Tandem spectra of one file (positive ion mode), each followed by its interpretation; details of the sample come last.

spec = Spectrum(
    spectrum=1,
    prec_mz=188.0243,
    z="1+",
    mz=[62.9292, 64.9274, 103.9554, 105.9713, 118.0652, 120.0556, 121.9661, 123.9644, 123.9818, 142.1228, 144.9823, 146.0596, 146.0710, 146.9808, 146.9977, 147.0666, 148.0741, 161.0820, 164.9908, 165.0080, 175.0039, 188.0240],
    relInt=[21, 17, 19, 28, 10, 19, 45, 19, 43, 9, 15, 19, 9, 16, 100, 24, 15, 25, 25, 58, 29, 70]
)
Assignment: Probably not a sample metabolite as such: iron adduct ion, FeC5H12N2O2+. This scan alone may not settle the call. Elutes at 4.6 min.

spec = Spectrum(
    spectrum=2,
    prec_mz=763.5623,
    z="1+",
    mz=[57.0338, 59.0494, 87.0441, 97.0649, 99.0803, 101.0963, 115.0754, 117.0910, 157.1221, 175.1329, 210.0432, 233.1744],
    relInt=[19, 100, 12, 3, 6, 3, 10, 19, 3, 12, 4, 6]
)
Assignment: By mass alone: 117.0910 C6H13O2+, 115.0754 C6H11O2+, 99.0803 C6H11O+, 87.0441 C4H7O2+, 59.0494 C3H7O+, 57.0338 C3H5O+. Elutes at 5.0 min.

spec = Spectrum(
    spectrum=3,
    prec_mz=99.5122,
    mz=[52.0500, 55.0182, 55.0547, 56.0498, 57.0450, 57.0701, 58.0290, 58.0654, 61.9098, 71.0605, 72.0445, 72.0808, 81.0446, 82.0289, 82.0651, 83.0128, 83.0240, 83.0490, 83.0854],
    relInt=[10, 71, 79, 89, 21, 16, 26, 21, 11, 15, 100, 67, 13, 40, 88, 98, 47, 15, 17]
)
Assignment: Not annotated. Elutes at 5.7 min.

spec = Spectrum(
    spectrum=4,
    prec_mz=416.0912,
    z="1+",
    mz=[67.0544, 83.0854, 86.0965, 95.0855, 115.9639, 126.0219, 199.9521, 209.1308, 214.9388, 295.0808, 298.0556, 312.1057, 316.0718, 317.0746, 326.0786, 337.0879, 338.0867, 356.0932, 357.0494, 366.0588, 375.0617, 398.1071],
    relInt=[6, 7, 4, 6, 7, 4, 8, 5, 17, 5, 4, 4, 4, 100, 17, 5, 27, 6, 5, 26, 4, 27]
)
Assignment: By mass alone: 95.0855 C7H11+, 83.0854 C6H11+, 67.0544 C5H7+. Elutes at 5.8 min.

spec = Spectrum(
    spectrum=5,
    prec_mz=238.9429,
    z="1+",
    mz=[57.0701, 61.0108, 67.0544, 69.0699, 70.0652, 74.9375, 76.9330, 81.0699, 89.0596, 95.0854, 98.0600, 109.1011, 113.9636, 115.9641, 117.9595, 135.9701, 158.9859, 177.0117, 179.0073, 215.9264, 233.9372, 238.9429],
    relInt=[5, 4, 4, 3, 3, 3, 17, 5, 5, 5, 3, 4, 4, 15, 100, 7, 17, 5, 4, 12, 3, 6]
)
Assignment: Neutral losses: SO3 to 158.9859. Elutes at 5.8 min.

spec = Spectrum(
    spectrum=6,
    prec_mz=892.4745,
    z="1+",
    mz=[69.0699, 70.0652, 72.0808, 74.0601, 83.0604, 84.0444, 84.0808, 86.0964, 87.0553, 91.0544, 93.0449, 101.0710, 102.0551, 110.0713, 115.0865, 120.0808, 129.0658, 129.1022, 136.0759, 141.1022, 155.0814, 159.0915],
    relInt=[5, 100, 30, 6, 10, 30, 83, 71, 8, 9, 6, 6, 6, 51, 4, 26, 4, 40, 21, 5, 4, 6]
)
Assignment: By mass alone: 159.0915 C10H11N2+, 141.1022 C7H13N2O+, 136.0759 C8H10NO+, 129.1022 C6H13N2O+, 120.0808 C8H10N+, 110.0713 C5H8N3+, 102.0551 C4H8NO2+, 101.0710 C4H9N2O+, 93.0449 C5H5N2+, 91.0544 C7H7+, 87.0553 C3H7N2O+, 86.0964 C5H12N+, 84.0808 C5H10N+, 84.0444 C4H6NO+, 83.0604 C4H7N2+, 74.0601 C3H8NO+, 72.0808 C4H10N+, 70.0652 C4H8N+, 69.0699 C5H9+. Elutes at 6.0 min.

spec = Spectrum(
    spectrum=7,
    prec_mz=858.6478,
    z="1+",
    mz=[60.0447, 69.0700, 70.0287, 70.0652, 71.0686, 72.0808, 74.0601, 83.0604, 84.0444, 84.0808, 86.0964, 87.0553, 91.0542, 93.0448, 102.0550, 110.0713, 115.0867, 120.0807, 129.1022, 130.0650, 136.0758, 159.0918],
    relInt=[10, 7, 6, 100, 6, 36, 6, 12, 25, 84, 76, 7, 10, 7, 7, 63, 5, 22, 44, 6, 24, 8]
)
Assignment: By mass alone: 159.0918 C10H11N2+, 136.0758 C8H10NO+, 130.0650 C9H8N+, 129.1022 C6H13N2O+, 120.0807 C8H10N+, 115.0867 C5H11N2O+, 110.0713 C5H8N3+, 102.0550 C4H8NO2+, 93.0448 C5H5N2+, 91.0542 C7H7+, 87.0553 C3H7N2O+, 86.0964 C5H12N+, 84.0808 C5H10N+, 84.0444 C4H6NO+, 83.0604 C4H7N2+, 74.0601 C3H8NO+, 72.0808 C4H10N+, 70.0652 C4H8N+, 70.0287 C3H4NO+, 69.0700 C5H9+, 60.0447 C2H6NO+. Elutes at 6.1 min.

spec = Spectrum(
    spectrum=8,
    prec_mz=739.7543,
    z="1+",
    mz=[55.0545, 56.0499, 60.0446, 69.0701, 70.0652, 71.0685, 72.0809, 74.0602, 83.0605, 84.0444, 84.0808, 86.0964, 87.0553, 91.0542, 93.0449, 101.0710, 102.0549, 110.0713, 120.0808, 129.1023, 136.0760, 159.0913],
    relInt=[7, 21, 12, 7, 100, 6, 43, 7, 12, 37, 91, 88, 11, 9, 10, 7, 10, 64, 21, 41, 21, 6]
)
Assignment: By mass alone: 159.0913 C10H11N2+, 136.0760 C8H10NO+, 129.1023 C6H13N2O+, 120.0808 C8H10N+, 110.0713 C5H8N3+, 102.0549 C4H8NO2+, 101.0710 C4H9N2O+, 93.0449 C5H5N2+, 91.0542 C7H7+, 87.0553 C3H7N2O+, 86.0964 C5H12N+, 84.0808 C5H10N+, 84.0444 C4H6NO+, 83.0605 C4H7N2+, 74.0602 C3H8NO+, 72.0809 C4H10N+, 70.0652 C4H8N+, 69.0701 C5H9+, 60.0446 C2H6NO+, 56.0499 C3H6N+, 55.0545 C4H7+. Elutes at 6.1 min.

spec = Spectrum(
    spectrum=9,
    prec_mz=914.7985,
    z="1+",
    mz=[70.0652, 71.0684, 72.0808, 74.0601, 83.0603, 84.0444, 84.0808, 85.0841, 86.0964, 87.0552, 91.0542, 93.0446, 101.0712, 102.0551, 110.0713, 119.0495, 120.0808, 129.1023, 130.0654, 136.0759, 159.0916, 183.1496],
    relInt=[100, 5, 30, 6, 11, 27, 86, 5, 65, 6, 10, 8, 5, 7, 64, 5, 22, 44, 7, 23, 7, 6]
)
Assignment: By mass alone: 159.0916 C10H11N2+, 136.0759 C8H10NO+, 130.0654 C9H8N+, 129.1023 C6H13N2O+, 120.0808 C8H10N+, 110.0713 C5H8N3+, 102.0551 C4H8NO2+, 101.0712 C4H9N2O+, 93.0446 C5H5N2+, 91.0542 C7H7+, 87.0552 C3H7N2O+, 86.0964 C5H12N+, 84.0808 C5H10N+, 84.0444 C4H6NO+, 83.0603 C4H7N2+, 74.0601 C3H8NO+, 72.0808 C4H10N+, 70.0652 C4H8N+. Elutes at 6.1 min.

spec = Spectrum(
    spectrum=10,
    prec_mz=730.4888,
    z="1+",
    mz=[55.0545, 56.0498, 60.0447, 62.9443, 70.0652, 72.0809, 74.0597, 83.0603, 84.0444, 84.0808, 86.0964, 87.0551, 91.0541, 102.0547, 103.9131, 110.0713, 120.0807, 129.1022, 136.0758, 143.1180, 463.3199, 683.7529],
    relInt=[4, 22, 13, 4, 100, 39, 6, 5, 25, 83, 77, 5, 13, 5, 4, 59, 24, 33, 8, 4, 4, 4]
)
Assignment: By mass alone: 136.0758 C8H10NO+, 129.1022 C6H13N2O+, 120.0807 C8H10N+, 110.0713 C5H8N3+, 91.0541 C7H7+, 86.0964 C5H12N+, 84.0808 C5H10N+, 84.0444 C4H6NO+, 74.0597 C3H8NO+, 72.0809 C4H10N+, 70.0652 C4H8N+, 60.0447 C2H6NO+, 56.0498 C3H6N+. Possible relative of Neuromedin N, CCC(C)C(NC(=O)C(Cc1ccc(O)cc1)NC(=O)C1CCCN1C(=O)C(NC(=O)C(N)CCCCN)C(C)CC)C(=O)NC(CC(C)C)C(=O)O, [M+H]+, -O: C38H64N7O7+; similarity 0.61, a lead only. Elutes at 6.2 min.

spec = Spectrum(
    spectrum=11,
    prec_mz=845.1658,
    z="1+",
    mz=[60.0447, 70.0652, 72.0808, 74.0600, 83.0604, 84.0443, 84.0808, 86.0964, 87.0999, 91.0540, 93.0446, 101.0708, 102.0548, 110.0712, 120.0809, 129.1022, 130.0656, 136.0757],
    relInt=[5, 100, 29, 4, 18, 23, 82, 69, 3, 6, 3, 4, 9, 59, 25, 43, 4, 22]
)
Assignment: By mass alone: 136.0757 C8H10NO+, 129.1022 C6H13N2O+, 120.0809 C8H10N+, 110.0712 C5H8N3+, 102.0548 C4H8NO2+, 91.0540 C7H7+, 86.0964 C5H12N+, 84.0808 C5H10N+, 84.0443 C4H6NO+, 83.0604 C4H7N2+, 72.0808 C4H10N+, 70.0652 C4H8N+, 60.0447 C2H6NO+. Elutes at 6.3 min.

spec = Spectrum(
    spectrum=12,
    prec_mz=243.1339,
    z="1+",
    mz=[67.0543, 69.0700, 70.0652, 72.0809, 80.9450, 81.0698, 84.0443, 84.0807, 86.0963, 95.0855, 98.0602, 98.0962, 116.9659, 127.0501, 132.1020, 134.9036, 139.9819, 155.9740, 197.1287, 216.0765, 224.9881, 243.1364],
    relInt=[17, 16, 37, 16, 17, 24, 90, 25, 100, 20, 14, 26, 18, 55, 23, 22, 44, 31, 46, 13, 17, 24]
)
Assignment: C11H19N2O4+; most likely C11H18N2O4 as [M+H]+. No structure assigned. Elutes at 6.9 min.
Assigned peaks: 243.1364: C11H19N2O4+ (precursor) | 197.1287: C10H17N2O2+ loss of CH2O2 | 132.1020: C6H14NO2+ loss of C5H5NO2 | 127.0501: C5H7N2O2+ loss of C6H12O2 | 98.0962: C6H12N+ loss of C5H7NO4 | 98.0602: C5H8NO+ loss of C6H11NO3 | 95.0855: C7H11+ loss of C4H8N2O4 | 86.0963: C5H12N+ loss of C6H7NO4 | 84.0807: C5H10N+ loss of C6H9NO4 | 84.0443: C4H6NO+ loss of C7H13NO3 | 81.0698: C6H9+ loss of C5H10N2O4 | 72.0809: C4H10N+ loss of C7H9NO4 | 70.0652: C4H8N+ loss of C7H11NO4 | 69.0700: C5H9+ loss of C6H10N2O4 | 67.0543: C5H7+ loss of C6H12N2O4
Structure candidates for C11H18N2O4 [M+H]+, most likely first: Pyroglutamylleucine, CC(C)CC(NC(=O)C1CCC(=O)N1)C(=O)O, p=0.06 | 3-(5-butan-2-yl-3,6-dioxopiperazin-2-yl)propanoic acid, CCC(C)C1NC(=O)C(CCC(=O)O)NC1=O, p=0.05 | CC(C)CC1NC(=O)C(CCC(=O)O)NC1=O, p=0.04 | PyroglutamylIsoleucine, CCC(C)C(NC(=O)C1CCC(=O)N1)C(=O)O, p=0.03 | not listed, p=0.82

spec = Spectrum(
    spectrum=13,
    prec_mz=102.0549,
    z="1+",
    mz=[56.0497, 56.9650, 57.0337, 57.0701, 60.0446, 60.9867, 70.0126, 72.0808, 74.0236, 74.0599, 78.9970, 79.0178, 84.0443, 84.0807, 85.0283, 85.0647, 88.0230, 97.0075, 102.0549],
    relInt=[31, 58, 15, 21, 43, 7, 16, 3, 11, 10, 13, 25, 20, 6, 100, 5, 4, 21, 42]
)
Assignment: C4H8NO2+; most likely C4H7NO2 as [M+H]+. No structure assigned. This scan alone may not settle the call. Elutes at 7.5 min.
Assigned peaks: 102.0549: C4H8NO2+ (precursor) | 85.0283: C4H5O2+ loss of NH3 | 84.0443: C4H6NO+ loss of H2O | 74.0599: C3H8NO+ loss of CO | 74.0236: C2H4NO2+ loss of C2H4 | 60.0446: C2H6NO+ loss of C2H2O | 57.0337: C3H5O+ loss of CH3NO | 56.0497: C3H6N+ loss of CH2O2
Structure candidates for C4H7NO2 [M+H]+, most likely first: Acetoacetamide, CC(=O)CC(N)=O, p=0.13 | not listed, p=0.87

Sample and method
Sample origin: Mus musculus
Instrument: Q Exactive
Run details: time: 12 days post infection; material: small intestine contents; method: C8 reverse phase, positive mode, Q Exactive ddMS2; treatment: Trypanosoma cruzi infection
Data set: Mice GIMap Small-Intestine Positive
